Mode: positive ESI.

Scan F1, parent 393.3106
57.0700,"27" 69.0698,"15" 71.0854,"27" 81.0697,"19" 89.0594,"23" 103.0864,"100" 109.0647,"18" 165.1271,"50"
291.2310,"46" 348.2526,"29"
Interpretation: Precursor loses C2H7N to 348.2526. Candidate ion formulas, none certain: C23H41N2O3+ (score 0.83, explains 96%). If right, neutral C23H40N2O3, [M+H]+. Under C23H41N2O3+: fragments: 348.2526 C21H34NO3+, 291.2310 C19H31O2+, 165.1271 C11H17O+, 109.0647 C7H9O+, 103.0864 C4H11N2O+, 81.0697 C6H9+, 71.0854 C5H11+, 69.0698 C5H9+, 57.0700 C4H9+. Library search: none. CE 27.5.

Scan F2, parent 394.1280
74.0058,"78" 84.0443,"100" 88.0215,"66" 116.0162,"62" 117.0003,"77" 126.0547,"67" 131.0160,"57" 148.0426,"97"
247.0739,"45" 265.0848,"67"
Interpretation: Best ion formula, uncertain: C14H24N3O8S+. Estimated probability 0.68. CE 27.5.
Assigned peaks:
265.0848: C9H17N2O5S+
247.0739: C9H15N2O4S+
148.0426: C5H10NO2S+
131.0160: C5H7O2S+
126.0547: C6H8NO2+
117.0003: C4H5O2S+
116.0162: C4H6NOS+
88.0215: C3H6NS+
84.0443: C4H6NO+
74.0058: C2H4NS+
Structure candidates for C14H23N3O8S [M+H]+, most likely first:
COC(=O)CNC(=O)C(CSC(=O)C(C)O)NC(=O)C(N)CCC(=O)O (0.21)
COC(=O)CNC(=O)C(CSC(=O)C(C)O)NC(=O)CCC(N)C(=O)O (0.05)
something else (0.74)

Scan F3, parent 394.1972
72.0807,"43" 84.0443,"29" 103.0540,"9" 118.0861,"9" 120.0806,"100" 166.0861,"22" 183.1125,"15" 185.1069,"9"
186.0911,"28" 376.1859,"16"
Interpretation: [M+H]+ of C19H27N3O6; probably Glu-Val-Phe, CC(C)C(NC(=O)C(N)CCC(=O)O)C(=O)NC(Cc1ccccc1)C(=O)O or a near isomer. Estimated probability 0.84. CE 27.5.
Assigned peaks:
376.1859: C19H26N3O5+ (H2O lost)
186.0911: C12H12NO+
185.1069: C12H13N2+
183.1125: C9H15N2O2+
166.0861: C9H12NO2+
120.0806: C8H10N+
118.0861: C5H12NO2+
103.0540: C8H7+
84.0443: C4H6NO+
72.0807: C4H10N+
Structure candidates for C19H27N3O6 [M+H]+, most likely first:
Glu-Phe-Val, CC(C)C(NC(=O)C(Cc1ccccc1)NC(=O)C(N)CCC(=O)O)C(=O)O (0.11)
Glu-Val-Phe, CC(C)C(NC(=O)C(N)CCC(=O)O)C(=O)NC(Cc1ccccc1)C(=O)O (0.05)
something else (0.84)

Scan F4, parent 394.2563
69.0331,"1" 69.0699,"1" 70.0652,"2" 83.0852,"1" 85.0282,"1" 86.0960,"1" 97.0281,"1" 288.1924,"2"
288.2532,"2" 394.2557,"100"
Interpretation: By mass alone: 97.0281 C5H5O2+, 86.0960 C5H12N+, 85.0282 C4H5O2+, 83.0852 C6H11+, 70.0652 C4H8N+, 69.0699 C5H9+, 69.0331 C4H5O+. Candidate ion formulas, none certain: C20H37NNaO5+ (score 0.15, explains 86%). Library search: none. CE 27.5.

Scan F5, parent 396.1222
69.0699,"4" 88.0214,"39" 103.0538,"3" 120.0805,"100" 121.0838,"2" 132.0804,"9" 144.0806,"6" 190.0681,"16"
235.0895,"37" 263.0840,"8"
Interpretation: Candidate ion formulas, none certain: C17H22N3O6S+ (score 0.80, explains 98%). If right, neutral C17H21N3O6S, [M+H]+. Under C17H22N3O6S+: main product ions: 263.0840 C13H15N2O2S+, 235.0895 C12H15N2OS+, 190.0681 C11H12NS+, 144.0806 C10H10N+, 132.0804 C9H10N+, 120.0805 C8H10N+, 88.0214 C3H6NS+. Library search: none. CE 27.5.

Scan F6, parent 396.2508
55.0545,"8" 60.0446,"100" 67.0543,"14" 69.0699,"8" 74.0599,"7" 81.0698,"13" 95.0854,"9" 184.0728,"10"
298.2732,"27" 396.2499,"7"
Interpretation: A weak lead: SPBP 18:1;O3, C18H38NO6P, [M+H]+. Estimated probability 0.51. CE 27.5.
Assigned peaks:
396.2499: C18H39NO6P+ (precursor)
298.2732: C18H36NO2+ (H3PO4 lost)
184.0728: C5H15NO4P+
95.0854: C7H11+
81.0698: C6H9+
74.0599: C3H8NO+
69.0699: C5H9+
67.0543: C5H7+
60.0446: C2H6NO+
55.0545: C4H7+

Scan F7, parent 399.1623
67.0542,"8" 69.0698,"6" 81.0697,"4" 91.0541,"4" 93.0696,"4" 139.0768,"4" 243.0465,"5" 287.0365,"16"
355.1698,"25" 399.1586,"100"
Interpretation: By mass alone: 93.0696 C7H9+, 91.0541 C7H7+, 81.0697 C6H9+, 69.0698 C5H9+, 67.0542 C5H7+. Formula: undetermined. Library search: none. CE 27.5.

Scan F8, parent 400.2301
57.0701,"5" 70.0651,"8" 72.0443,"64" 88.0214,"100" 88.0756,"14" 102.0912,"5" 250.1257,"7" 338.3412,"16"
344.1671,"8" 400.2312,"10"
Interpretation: Candidate ion formulas, none certain: C24H34NO2S+ (score 0.87, explains 93%). If right, neutral C24H33NO2S, [M+H]+. Under C24H34NO2S+: assigned ions: 344.1671 C20H26NO2S+, 250.1257 C14H20NOS+, 102.0912 C5H12NO+, 88.0756 C4H10NO+, 88.0214 C3H6NS+, 72.0443 C3H6NO+, 70.0651 C4H8N+, 57.0701 C4H9+. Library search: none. CE 27.5.

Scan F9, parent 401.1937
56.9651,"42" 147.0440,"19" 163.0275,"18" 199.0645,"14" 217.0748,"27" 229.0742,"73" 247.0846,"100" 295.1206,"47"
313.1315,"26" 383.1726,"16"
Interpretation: Formula: undetermined. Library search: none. CE 27.5.

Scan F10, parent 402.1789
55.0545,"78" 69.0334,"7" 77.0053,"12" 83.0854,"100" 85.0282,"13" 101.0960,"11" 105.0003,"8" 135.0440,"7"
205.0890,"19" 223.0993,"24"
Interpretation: By mass alone: 101.0960 C6H13O+, 85.0282 C4H5O2+, 83.0854 C6H11+, 69.0334 C4H5O+, 55.0545 C4H7+. Candidate ion formulas, none certain: C15H32NO9S+ (score 0.14, explains 93%). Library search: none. CE 27.5.

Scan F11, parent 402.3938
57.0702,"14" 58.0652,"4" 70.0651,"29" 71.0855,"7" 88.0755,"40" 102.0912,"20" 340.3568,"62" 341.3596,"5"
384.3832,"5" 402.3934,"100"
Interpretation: Tentatively 2-[2-(2-hydroxyethoxy)ethyl-octadecylamino]ethanol, CCCCCCCCCCCCCCCCCCN(CCO)CCOCCO or a related isomer (C24H51NO3, [M+H]+). Estimated probability 0.64. CE 27.5.
Assigned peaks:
402.3934: C24H52NO3+ (precursor)
384.3832: C24H50NO2+ (H2O lost)
340.3568: C22H46NO+ (C2H6O2 lost)
102.0912: C5H12NO+
88.0755: C4H10NO+
71.0855: C5H11+
70.0651: C4H8N+
58.0652: C3H8N+
57.0702: C4H9+
Structure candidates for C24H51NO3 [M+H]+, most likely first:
2-[2-(2-hydroxyethoxy)ethyl-octadecylamino]ethanol, CCCCCCCCCCCCCCCCCCN(CCO)CCOCCO (0.64)
something else (0.36)

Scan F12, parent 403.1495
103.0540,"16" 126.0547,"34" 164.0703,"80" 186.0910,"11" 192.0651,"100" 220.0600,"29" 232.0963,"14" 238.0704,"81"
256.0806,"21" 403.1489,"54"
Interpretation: Candidate ion formulas, none certain: C20H23N2O7+ (score 0.68, explains 97%). If right, neutral C20H22N2O7, [M+H]+. Under C20H23N2O7+: peaks explained: 256.0806 C11H14NO6+, 238.0704 C11H12NO5+, 232.0963 C13H14NO3+, 220.0600 C11H10NO4+, 192.0651 C10H10NO3+, 186.0910 C12H12NO+, 164.0703 C9H10NO2+, 126.0547 C6H8NO2+, 103.0540 C8H7+. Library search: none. CE 27.5.

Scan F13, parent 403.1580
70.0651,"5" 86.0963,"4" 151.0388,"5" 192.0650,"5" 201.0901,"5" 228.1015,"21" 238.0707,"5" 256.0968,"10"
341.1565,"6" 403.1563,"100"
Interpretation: By mass alone: 86.0963 C5H12N+, 70.0651 C4H8N+. Formula: undetermined. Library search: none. CE 27.5.

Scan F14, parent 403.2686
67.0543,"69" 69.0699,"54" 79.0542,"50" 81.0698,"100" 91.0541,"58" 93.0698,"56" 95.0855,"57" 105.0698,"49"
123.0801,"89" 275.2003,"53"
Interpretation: A weak lead: MG 18:2;O3, C21H38O7, [M+H]+. Estimated probability 0.67. CE 27.5.
Assigned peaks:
275.2003: C18H27O2+
123.0801: C8H11O+
105.0698: C8H9+
95.0855: C7H11+
93.0698: C7H9+
91.0541: C7H7+
81.0698: C6H9+
79.0542: C6H7+
69.0699: C5H9+
67.0543: C5H7+

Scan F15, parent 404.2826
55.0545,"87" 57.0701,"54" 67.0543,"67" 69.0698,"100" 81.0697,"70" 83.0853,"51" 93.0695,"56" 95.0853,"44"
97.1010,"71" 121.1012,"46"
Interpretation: Best ion formula, uncertain: C21H42NO4S+. Estimated probability 0.83. CE 27.5.
Assigned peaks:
121.1012: C9H13+
97.1010: C7H13+
95.0853: C7H11+
93.0695: C7H9+
83.0853: C6H11+
81.0697: C6H9+
69.0698: C5H9+
67.0543: C5H7+
57.0701: C4H9+
55.0545: C4H7+

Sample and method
Organism listed for the study: Glycine max
Mass spectrometer: Q Exactive
Title: Reference metabolome of Glycine max, several tissues, redundant spectra removed
